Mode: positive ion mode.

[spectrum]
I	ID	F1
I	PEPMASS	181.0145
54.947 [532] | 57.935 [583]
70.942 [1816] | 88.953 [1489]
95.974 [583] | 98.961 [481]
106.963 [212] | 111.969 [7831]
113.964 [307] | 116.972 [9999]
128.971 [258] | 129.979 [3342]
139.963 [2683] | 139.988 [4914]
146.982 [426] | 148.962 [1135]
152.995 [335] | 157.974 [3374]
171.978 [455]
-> Reads as inorganic or metal-containing ion. (p = 0.80). Retention 12.0 min.

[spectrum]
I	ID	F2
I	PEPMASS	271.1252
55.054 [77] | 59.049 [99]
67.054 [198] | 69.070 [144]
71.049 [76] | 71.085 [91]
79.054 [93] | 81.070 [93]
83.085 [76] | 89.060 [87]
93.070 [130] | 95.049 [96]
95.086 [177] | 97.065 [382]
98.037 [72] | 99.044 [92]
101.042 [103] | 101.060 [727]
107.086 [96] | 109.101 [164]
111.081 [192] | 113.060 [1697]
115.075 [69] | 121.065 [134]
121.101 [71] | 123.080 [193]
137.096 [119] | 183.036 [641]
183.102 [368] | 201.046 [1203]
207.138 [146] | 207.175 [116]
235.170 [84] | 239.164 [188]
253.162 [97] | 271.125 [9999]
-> Small ions: 113.060 C6H9O2+, 111.081 C7H11O+, 107.086 C8H11+, 101.060 C5H9O2+, 99.044 C5H7O2+, 97.065 C6H9O+, 93.070 C7H9+, 89.060 C4H9O2+, 81.070 C6H9+, 79.054 C6H7+, 71.085 C5H11+, 69.070 C5H9+, 67.054 C5H7+, 59.049 C3H7O+. Retention 6.2 min.

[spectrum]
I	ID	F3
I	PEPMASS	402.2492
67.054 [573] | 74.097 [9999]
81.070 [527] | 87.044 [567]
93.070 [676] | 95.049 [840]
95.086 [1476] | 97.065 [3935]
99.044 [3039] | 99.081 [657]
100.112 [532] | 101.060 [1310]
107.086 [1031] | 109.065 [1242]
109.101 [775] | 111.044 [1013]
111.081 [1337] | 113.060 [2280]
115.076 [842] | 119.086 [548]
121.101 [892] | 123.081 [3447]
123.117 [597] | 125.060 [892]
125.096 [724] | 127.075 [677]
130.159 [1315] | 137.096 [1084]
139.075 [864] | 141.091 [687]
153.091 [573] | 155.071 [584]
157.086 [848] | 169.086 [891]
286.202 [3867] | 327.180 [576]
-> Tentative composition C20H36NO7+. (p = 0.80). Retention 6.1 min.
Peak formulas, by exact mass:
  67.054 C5H7+
  81.070 C6H9+
  87.044 C4H7O2+
  93.070 C7H9+
  95.049 C6H7O+
  95.086 C7H11+
  97.065 C6H9O+
  99.044 C5H7O2+
  99.081 C6H11O+
  101.060 C5H9O2+
  107.086 C8H11+
  109.065 C7H9O+
  109.101 C8H13+
  111.044 C6H7O2+
  111.081 C7H11O+
  113.060 C6H9O2+
  115.076 C6H11O2+
  119.086 C9H11+
  121.101 C9H13+
  123.081 C8H11O+
  123.117 C9H15+
  125.060 C7H9O2+
  125.096 C8H13O+
  127.075 C7H11O2+
  137.096 C9H13O+
  139.075 C8H11O2+
  141.091 C8H13O2+
  153.091 C9H13O2+
  155.071 C8H11O3+
  157.086 C8H13O3+
  169.086 C9H13O3+
  286.202 C15H28NO4+ (loss of C5H8O3)
  327.180 C17H27O6+ (loss of C3H9NO)

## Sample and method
Organism listed for the study: Cyanobacteria
Acquired on: Q Exactive
Preparation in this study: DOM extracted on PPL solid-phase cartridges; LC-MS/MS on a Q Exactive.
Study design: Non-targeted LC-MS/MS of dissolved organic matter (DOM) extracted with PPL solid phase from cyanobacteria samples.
Material: dissolved organic matter PPL extract
Extract: PPL solid phase extraction
Title: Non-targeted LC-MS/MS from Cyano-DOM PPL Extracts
